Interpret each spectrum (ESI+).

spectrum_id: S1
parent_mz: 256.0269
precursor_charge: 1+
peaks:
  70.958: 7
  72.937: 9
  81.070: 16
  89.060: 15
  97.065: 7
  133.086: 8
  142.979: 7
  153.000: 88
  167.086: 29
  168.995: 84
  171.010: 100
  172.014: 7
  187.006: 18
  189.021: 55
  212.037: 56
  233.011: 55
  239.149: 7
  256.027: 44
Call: Reads as iron adduct ion (FeC9H14NO4+). It comes off at 118 s.

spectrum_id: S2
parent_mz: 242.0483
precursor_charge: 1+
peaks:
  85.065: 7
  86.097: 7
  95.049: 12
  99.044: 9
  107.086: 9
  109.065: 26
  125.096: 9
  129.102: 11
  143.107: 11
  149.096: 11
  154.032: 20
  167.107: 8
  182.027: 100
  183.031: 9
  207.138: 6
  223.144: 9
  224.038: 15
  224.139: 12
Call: Ion C10H12NO4S+, likely [M+H]+ of C10H11NO4S; structure open. It comes off at 119 s.
Peak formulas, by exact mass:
- 224.038 C10H10NO3S+
- 182.027 C8H8NO2S+
- 154.032 C7H8NOS+
- 109.065 C7H9O+
- 107.086 C8H11+
- 99.044 C5H7O2+
- 95.049 C6H7O+
- 85.065 C5H9O+

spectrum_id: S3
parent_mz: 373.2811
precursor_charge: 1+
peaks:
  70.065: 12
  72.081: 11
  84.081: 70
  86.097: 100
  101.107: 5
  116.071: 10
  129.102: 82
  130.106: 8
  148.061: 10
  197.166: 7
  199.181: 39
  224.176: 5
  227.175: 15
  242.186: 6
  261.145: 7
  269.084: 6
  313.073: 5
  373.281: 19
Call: Ion C18H37N4O4+, likely [M+H]+ of C18H36N4O4; structure open. It comes off at 120 s.
Peak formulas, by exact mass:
- 373.281 C18H37N4O4+ precursor
- 242.186 C12H24N3O2+
- 227.175 C12H23N2O2+
- 224.176 C12H22N3O+
- 199.181 C11H23N2O+
- 197.166 C11H21N2O+
- 148.061 C5H10NO4+
- 129.102 C6H13N2O+
- 116.071 C5H10NO2+
- 101.107 C5H13N2+
- 86.097 C5H12N+
- 84.081 C5H10N+
- 72.081 C4H10N+
- 70.065 C4H8N+
Ranked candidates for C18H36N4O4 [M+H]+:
- 8% Lys-Leu-Leu, CC(C)CC(NC(=O)C(CC(C)C)NC(=O)C(N)CCCCN)C(=O)O
- 4% Lys-Leu-Ile, CCC(C)C(NC(=O)C(CC(C)C)NC(=O)C(N)CCCCN)C(=O)O
- 4% Lys-Ile-Leu, CCC(C)C(NC(=O)C(N)CCCCN)C(=O)NC(CC(C)C)C(=O)O
- 4% Lys-Ile-Ile, CCC(C)C(NC(=O)C(NC(=O)C(N)CCCCN)C(C)CC)C(=O)O
- 80% something else

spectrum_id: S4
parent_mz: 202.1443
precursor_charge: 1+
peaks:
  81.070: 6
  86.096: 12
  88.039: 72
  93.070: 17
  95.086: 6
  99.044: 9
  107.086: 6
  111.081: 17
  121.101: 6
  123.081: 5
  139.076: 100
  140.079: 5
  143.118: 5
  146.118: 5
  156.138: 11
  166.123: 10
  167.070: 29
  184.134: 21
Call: Tentative composition C10H20NO3+. It comes off at 120 s.
Peak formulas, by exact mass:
- 184.134 C10H18NO2+
- 166.123 C10H16NO+
- 156.138 C9H18NO+
- 146.118 C7H16NO2+
- 139.076 C8H11O2+
- 123.081 C8H11O+
- 121.101 C9H13+
- 111.081 C7H11O+
- 107.086 C8H11+
- 99.044 C5H7O2+
- 95.086 C7H11+
- 93.070 C7H9+
- 88.039 C3H6NO2+
- 86.096 C5H12N+
- 81.070 C6H9+

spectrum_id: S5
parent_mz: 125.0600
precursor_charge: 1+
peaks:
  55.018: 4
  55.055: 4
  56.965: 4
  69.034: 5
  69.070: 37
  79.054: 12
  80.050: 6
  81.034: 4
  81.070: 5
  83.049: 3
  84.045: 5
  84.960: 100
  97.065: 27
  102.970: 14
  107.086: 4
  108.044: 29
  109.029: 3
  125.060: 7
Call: Tentative composition C7H9O2+. A better scan would help confirm this. Some main peaks are unassigned, so the spectrum may be mixed. It comes off at 121 s.

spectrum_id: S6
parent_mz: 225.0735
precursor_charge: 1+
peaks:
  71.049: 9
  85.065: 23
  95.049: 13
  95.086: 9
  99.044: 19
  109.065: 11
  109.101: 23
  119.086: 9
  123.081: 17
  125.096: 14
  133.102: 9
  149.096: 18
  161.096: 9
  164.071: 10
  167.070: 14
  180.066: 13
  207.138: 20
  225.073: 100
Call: Ion C9H14NaO5+, likely [M+Na]+ of C9H14O5; structure open. It comes off at 121 s.
Peak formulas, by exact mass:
- 225.073 C9H14NaO5+ precursor
- 167.070 C9H11O3+
- 123.081 C8H11O+
- 109.065 C7H9O+
- 99.044 C5H7O2+
- 95.086 C7H11+
- 95.049 C6H7O+
- 85.065 C5H9O+
- 71.049 C4H7O+

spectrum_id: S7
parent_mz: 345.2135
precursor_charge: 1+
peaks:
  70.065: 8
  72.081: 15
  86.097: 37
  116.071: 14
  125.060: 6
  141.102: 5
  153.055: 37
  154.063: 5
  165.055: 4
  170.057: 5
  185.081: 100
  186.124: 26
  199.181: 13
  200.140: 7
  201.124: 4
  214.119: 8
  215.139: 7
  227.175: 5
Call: Ion C15H29N4O5+, likely [M+H]+ of C15H28N4O5; structure open. A better scan would help confirm this. It comes off at 121 s.
Peak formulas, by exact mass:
- 227.175 C12H23N2O2+
- 215.139 C10H19N2O3+
- 214.119 C9H16N3O3+
- 201.124 C9H17N2O3+
- 200.140 C9H18N3O2+
- 199.181 C11H23N2O+
- 186.124 C8H16N3O2+
- 185.081 C9H13O4+
- 153.055 C8H9O3+
- 141.102 C7H13N2O+
- 125.060 C7H9O2+
- 116.071 C5H10NO2+
- 86.097 C5H12N+
- 72.081 C4H10N+
- 70.065 C4H8N+

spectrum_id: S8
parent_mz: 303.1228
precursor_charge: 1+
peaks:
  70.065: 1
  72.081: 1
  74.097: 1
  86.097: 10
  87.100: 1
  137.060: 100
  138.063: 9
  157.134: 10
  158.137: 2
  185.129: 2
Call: By mass alone: 157.134 C8H17N2O+, 137.060 C8H9O2+, 86.097 C5H12N+. It comes off at 122 s.

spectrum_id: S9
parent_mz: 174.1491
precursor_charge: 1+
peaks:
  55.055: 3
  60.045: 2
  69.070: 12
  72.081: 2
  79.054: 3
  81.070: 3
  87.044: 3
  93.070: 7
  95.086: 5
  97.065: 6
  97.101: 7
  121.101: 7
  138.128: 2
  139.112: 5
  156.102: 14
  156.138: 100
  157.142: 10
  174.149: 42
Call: [M+H]+ of C9H19NO2; best candidate, uncertain: 9-aminononanoic acid, NCCCCCCCCC(=O)O. It comes off at 123 s.
Peak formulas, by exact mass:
- 174.149 C9H20NO2+ precursor
- 156.138 C9H18NO+
- 139.112 C9H15O+
- 121.101 C9H13+
- 97.101 C7H13+
- 97.065 C6H9O+
- 95.086 C7H11+
- 93.070 C7H9+
- 69.070 C5H9+
Ranked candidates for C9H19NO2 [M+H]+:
- 68% 9-aminononanoic acid, NCCCCCCCCC(=O)O
- 32% something else

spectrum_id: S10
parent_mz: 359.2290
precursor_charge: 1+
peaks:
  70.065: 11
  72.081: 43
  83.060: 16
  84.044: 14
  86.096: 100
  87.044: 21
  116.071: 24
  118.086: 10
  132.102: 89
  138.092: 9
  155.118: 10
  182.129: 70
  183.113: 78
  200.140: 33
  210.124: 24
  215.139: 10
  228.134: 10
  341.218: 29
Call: Tentatively Gln-Val-Leu, CC(C)CC(NC(=O)C(NC(=O)C(N)CCC(N)=O)C(C)C)C(=O)O or a related isomer (C16H30N4O5, [M+H]+). It comes off at 123 s.
Peak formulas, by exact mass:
- 341.218 C16H29N4O4+
- 228.134 C10H18N3O3+
- 215.139 C10H19N2O3+
- 210.124 C10H16N3O2+
- 200.140 C9H18N3O2+
- 183.113 C9H15N2O2+
- 182.129 C9H16N3O+
- 155.118 C8H15N2O+
- 138.092 C8H12NO+
- 132.102 C6H14NO2+
- 118.086 C5H12NO2+
- 116.071 C5H10NO2+
- 87.044 C4H7O2+
- 86.096 C5H12N+
- 84.044 C4H6NO+
- 83.060 C4H7N2+
- 72.081 C4H10N+
- 70.065 C4H8N+
Ranked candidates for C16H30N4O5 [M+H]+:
- 33% Gln-Val-Leu, CC(C)CC(NC(=O)C(NC(=O)C(N)CCC(N)=O)C(C)C)C(=O)O
- 12% Gln-Val-Ile, CCC(C)C(NC(=O)C(NC(=O)C(N)CCC(N)=O)C(C)C)C(=O)O
- 55% something else

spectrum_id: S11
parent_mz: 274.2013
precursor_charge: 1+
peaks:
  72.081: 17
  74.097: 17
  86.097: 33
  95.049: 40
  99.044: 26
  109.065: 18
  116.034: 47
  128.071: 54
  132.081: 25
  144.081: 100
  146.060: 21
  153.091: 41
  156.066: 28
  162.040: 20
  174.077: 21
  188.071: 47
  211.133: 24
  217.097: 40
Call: Tentative composition C14H28NO4+. A better scan would help confirm this. It comes off at 124 s.
Peak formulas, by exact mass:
- 211.133 C12H19O3+
- 174.077 C7H12NO4+
- 144.081 C10H10N+
- 132.081 C9H10N+
- 128.071 C6H10NO2+
- 116.034 C4H6NO3+
- 109.065 C7H9O+
- 99.044 C5H7O2+
- 95.049 C6H7O+
- 86.097 C5H12N+
- 74.097 C4H12N+
- 72.081 C4H10N+

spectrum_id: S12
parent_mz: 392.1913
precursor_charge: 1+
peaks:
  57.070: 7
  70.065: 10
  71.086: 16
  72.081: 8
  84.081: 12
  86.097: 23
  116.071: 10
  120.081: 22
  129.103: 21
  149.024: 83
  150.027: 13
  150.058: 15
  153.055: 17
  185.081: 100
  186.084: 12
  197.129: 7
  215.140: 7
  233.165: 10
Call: Tentative composition C17H30NO9+. It comes off at 124 s.
Peak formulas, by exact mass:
- 185.081 C9H13O4+
- 153.055 C8H9O3+
- 149.024 C8H5O3+
- 71.086 C5H11+
- 57.070 C4H9+

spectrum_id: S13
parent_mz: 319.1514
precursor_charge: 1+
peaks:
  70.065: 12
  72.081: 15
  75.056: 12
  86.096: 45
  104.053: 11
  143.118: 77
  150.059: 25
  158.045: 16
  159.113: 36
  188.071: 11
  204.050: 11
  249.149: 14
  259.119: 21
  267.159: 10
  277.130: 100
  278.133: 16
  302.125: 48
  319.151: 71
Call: Tentative composition C14H19N6O3+. A better scan would help confirm this. It comes off at 125 s.
Peak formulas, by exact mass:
- 319.151 C14H19N6O3+ precursor
- 302.125 C14H16N5O3+
- 277.130 C13H17N4O3+
- 259.119 C13H15N4O2+
- 249.149 C13H19N3O2+•
- 188.071 C11H10NO2+
- 159.113 C7H15N2O2+
- 143.118 C7H15N2O+
- 86.096 C5H12N+
- 75.056 C2H7N2O+
- 72.081 C4H10N+
- 70.065 C4H8N+

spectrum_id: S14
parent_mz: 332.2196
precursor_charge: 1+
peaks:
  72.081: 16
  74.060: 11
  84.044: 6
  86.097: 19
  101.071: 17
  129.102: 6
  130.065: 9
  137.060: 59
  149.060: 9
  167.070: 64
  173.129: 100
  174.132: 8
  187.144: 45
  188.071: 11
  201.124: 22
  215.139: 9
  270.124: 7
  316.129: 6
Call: Ion C15H30N3O5+, likely [M+H]+ of C15H29N3O5; structure open. It comes off at 126 s.
Peak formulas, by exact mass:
- 215.139 C10H19N2O3+
- 201.124 C9H17N2O3+
- 187.144 C9H19N2O2+
- 173.129 C8H17N2O2+
- 167.070 C9H11O3+
- 149.060 C9H9O2+
- 137.060 C8H9O2+
- 130.065 C9H8N+
- 129.102 C6H13N2O+
- 101.071 C4H9N2O+
- 86.097 C5H12N+
- 84.044 C4H6NO+
- 74.060 C3H8NO+
- 72.081 C4H10N+
Ranked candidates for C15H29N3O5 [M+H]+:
- 16% Thr-Val-Leu, CC(C)CC(NC(=O)C(NC(=O)C(N)C(C)O)C(C)C)C(=O)O
- 9% Thr-Val-Ile, CCC(C)C(NC(=O)C(NC(=O)C(N)C(C)O)C(C)C)C(=O)O
- 75% something else

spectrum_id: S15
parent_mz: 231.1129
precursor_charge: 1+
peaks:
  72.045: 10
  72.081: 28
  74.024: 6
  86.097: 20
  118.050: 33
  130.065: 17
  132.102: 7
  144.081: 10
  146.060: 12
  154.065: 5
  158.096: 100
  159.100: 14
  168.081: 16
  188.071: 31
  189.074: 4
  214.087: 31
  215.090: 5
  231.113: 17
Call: [M+H]+ of C13H14N2O2, probably Tetrahydroharman-3-carboxylic acid, CC1NC(C(=O)O)Cc2c1[nH]c1ccccc21. Likely class: Harmala alkaloids. It comes off at 127 s.
Peak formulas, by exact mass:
- 231.113 C13H15N2O2+ precursor
- 214.087 C13H12NO2+
- 188.071 C11H10NO2+
- 168.081 C12H10N+
- 158.096 C11H12N+
- 154.065 C11H8N+
- 146.060 C9H8NO+
- 144.081 C10H10N+
- 130.065 C9H8N+ indolylmethyl (quinolinium)
- 74.024 C2H4NO2+
- 72.081 C4H10N+
- 72.045 C3H6NO+
Ranked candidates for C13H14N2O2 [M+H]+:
- 72% Tetrahydroharman-3-carboxylic acid, CC1NC(C(=O)O)Cc2c1[nH]c1ccccc21
- 28% something else

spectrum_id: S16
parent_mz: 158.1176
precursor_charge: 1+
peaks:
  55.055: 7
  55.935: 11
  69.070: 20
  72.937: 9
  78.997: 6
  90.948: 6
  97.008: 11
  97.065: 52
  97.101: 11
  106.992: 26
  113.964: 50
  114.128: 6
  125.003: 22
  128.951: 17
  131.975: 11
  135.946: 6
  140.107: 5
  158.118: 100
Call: Ion C8H16NO2+, likely [M+H]+ of C8H15NO2; structure open. It comes off at 127 s.

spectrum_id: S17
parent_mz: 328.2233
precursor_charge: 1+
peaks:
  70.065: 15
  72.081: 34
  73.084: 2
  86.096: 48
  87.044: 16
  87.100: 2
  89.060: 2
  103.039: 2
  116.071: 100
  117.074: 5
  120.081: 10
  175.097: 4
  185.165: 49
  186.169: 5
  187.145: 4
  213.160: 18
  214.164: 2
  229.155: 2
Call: Tentatively Leu-Val-Pro, CC(C)CC(N)C(=O)NC(C(=O)N1CCCC1C(=O)O)C(C)C or a related isomer (C16H29N3O4, [M+H]+). It comes off at 128 s.
Peak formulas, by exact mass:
- 213.160 C11H21N2O2+
- 185.165 C10H21N2O+
- 175.097 C8H15O4+
- 120.081 C8H10N+
- 116.071 C5H10NO2+
- 87.044 C4H7O2+
- 86.096 C5H12N+
- 72.081 C4H10N+
- 70.065 C4H8N+
Ranked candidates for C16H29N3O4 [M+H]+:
- 10% Ile-Val-Pro, CCC(C)C(N)C(=O)NC(C(=O)N1CCCC1C(=O)O)C(C)C
- 8% Val-Ile-Pro, CCC(C)C(NC(=O)C(N)C(C)C)C(=O)N1CCCC1C(=O)O
- 6% Leu-Val-Pro, CC(C)CC(N)C(=O)NC(C(=O)N1CCCC1C(=O)O)C(C)C
- 4% Val-Leu-Pro, CC(C)CC(NC(=O)C(N)C(C)C)C(=O)N1CCCC1C(=O)O
- 72% something else

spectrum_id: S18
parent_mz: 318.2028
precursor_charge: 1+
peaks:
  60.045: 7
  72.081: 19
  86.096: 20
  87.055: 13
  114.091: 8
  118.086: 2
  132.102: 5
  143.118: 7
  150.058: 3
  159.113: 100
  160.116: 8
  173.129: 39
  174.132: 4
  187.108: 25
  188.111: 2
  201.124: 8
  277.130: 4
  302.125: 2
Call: Tentatively Ser-Val-Leu, CC(C)CC(NC(=O)C(NC(=O)C(N)CO)C(C)C)C(=O)O or a related isomer (C14H27N3O5, [M+H]+). Likely class: Carboxylic acids and derivatives. It comes off at 128 s.
Peak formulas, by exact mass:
- 201.124 C9H17N2O3+
- 187.108 C8H15N2O3+
- 173.129 C8H17N2O2+
- 159.113 C7H15N2O2+
- 143.118 C7H15N2O+
- 132.102 C6H14NO2+
- 114.091 C6H12NO+
- 87.055 C3H7N2O+
- 86.096 C5H12N+
- 72.081 C4H10N+
- 60.045 C2H6NO+
Ranked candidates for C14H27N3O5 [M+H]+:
- 20% Ser-Val-Ile, CCC(C)C(NC(=O)C(NC(=O)C(N)CO)C(C)C)C(=O)O
- 15% Ser-Val-Leu, CC(C)CC(NC(=O)C(NC(=O)C(N)CO)C(C)C)C(=O)O
- 7% Ser-Leu-Val, CC(C)CC(NC(=O)C(N)CO)C(=O)NC(C(=O)O)C(C)C
- 58% something else

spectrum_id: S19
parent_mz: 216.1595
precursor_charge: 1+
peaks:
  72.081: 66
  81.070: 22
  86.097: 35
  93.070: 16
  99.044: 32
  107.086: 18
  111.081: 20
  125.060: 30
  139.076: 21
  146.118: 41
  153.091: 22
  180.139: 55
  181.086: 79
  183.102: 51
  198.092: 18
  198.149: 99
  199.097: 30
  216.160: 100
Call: Ion C11H22NO3+, likely [M+H]+ of C11H21NO3; structure open. It comes off at 129 s.
Peak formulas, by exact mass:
- 216.160 C11H22NO3+ precursor
- 198.149 C11H20NO2+
- 180.139 C11H18NO+
- 153.091 C9H13O2+
- 146.118 C7H16NO2+
- 139.076 C8H11O2+
- 111.081 C7H11O+
- 107.086 C8H11+
- 99.044 C5H7O2+
- 93.070 C7H9+
- 86.097 C5H12N+
- 81.070 C6H9+
- 72.081 C4H10N+

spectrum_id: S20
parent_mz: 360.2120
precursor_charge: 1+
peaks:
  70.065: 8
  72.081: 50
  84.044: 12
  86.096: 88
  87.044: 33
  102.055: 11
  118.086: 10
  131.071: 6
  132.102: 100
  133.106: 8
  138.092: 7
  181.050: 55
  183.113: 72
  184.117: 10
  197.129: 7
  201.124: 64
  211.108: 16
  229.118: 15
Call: Ion C16H30N3O6+, likely [M+H]+ of C16H29N3O6; structure open. It comes off at 129 s.
Peak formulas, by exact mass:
- 229.118 C10H17N2O4+
- 211.108 C10H15N2O3+
- 201.124 C9H17N2O3+
- 197.129 C10H17N2O2+
- 183.113 C9H15N2O2+
- 181.050 C9H9O4+
- 138.092 C8H12NO+
- 132.102 C6H14NO2+
- 131.071 C6H11O3+
- 118.086 C5H12NO2+
- 102.055 C4H8NO2+
- 87.044 C4H7O2+
- 86.096 C5H12N+
- 84.044 C4H6NO+
- 72.081 C4H10N+
- 70.065 C4H8N+
Ranked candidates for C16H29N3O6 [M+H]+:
- 9% Glu-Val-Leu, CC(C)CC(NC(=O)C(NC(=O)C(N)CCC(=O)O)C(C)C)C(=O)O
- 3% Glu-Val-Ile, CCC(C)C(NC(=O)C(NC(=O)C(N)CCC(=O)O)C(C)C)C(=O)O
- 88% something else

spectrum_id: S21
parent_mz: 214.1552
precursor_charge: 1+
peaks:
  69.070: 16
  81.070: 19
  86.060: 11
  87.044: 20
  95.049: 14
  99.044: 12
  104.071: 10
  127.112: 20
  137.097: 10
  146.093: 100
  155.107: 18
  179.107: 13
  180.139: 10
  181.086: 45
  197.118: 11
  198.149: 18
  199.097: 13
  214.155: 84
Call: Ion C10H20N3O2+, likely [M+H]+ of C10H19N3O2; structure open. It comes off at 129 s.
Peak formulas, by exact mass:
- 214.155 C10H20N3O2+ precursor
- 155.107 C9H15O2+
- 146.093 C5H12N3O2+
- 137.097 C9H13O+
- 127.112 C8H15O+
- 104.071 C4H10NO2+
- 99.044 C5H7O2+
- 95.049 C6H7O+
- 87.044 C4H7O2+
- 86.060 C4H8NO+
- 81.070 C6H9+
- 69.070 C5H9+
Ranked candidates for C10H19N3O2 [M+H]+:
- 12% N-(3-carboxypropyl)-N-(3-methyl-2-butenyl) guanidine, CC(C)=CCN(CCCC(=O)O)C(=N)N
- 6% CC(C)=CCNC(N)=NCCCC(=O)O
- 4% CC(C)=CCOC(=O)CCCN=C(N)N (in silico)
- 78% something else

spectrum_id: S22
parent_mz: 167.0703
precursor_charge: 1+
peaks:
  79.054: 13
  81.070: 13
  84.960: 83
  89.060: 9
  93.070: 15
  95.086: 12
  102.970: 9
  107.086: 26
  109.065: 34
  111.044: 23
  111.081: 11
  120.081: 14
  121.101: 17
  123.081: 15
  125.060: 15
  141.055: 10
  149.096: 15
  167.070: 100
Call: Precursor loses C2H2O to 125.060, CO2 to 123.081, C2H2O3 to 93.070, C3H2O3 to 81.070. By mass alone: 141.055 C7H9O3+, 125.060 C7H9O2+, 123.081 C8H11O+, 111.081 C7H11O+, 111.044 C6H7O2+, 109.065 C7H9O+, 107.086 C8H11+, 95.086 C7H11+, 93.070 C7H9+, 89.060 C4H9O2+, 81.070 C6H9+, 79.054 C6H7+. It comes off at 129 s.

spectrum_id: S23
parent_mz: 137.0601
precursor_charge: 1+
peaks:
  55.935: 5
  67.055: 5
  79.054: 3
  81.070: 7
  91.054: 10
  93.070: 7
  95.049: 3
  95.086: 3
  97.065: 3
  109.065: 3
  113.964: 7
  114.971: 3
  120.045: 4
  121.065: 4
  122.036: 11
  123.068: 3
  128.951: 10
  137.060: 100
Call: Precursor loses CO to 109.065, C2H2O to 95.049, CO2 to 93.070, CH2O2 to 91.054. By mass alone: 121.065 C8H9O+, 109.065 C7H9O+, 97.065 C6H9O+, 95.049 C6H7O+, 93.070 C7H9+, 91.054 C7H7+, 81.070 C6H9+, 79.054 C6H7+, 67.055 C5H7+. It comes off at 130 s.

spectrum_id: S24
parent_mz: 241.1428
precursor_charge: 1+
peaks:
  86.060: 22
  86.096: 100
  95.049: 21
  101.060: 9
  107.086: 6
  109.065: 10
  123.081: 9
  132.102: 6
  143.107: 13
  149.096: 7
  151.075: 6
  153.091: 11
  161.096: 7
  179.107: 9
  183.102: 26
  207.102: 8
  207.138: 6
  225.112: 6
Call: By mass alone: 153.091 C9H13O2+, 151.075 C9H11O2+, 149.096 C10H13O+, 143.107 C8H15O2+, 132.102 C6H14NO2+, 123.081 C8H11O+, 109.065 C7H9O+, 107.086 C8H11+, 101.060 C5H9O2+, 95.049 C6H7O+, 86.096 C5H12N+. It comes off at 132 s.

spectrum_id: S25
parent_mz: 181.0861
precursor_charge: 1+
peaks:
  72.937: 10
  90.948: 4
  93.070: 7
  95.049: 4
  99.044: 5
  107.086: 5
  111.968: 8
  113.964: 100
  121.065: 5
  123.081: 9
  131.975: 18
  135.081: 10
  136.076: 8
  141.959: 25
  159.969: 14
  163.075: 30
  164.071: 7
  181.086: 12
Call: Composition C10H13O3+; not identified further. A better scan would help confirm this. Some main peaks are unassigned, so the spectrum may be mixed. It comes off at 133 s.

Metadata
Organism: Homo sapiens
Instrument: Q Exactive
Study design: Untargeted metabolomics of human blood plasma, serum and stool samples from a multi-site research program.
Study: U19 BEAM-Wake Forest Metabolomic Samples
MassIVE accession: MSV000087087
